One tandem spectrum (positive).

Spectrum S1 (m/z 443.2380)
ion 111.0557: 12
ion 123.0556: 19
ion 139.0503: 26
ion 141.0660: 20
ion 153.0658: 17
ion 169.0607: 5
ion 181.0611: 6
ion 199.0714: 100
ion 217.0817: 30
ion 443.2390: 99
Small ions: 141.0660 C6H9N2O2+, 139.0503 C6H7N2O2+, 123.0556 C6H7N2O+, 111.0557 C5H7N2O+. Formula candidates: C21H35N2O8+ (87% of fragment height). Elutes at 6.1 min.

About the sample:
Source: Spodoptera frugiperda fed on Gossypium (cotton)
Acquired on: Q Exactive
Preparation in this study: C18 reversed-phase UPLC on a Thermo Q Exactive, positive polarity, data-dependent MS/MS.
This injection: material: larval faeces; method: C18 reversed phase UPLC, positive mode, Q Exactive
Dataset: Massive Cotton pos gutcontent faeces
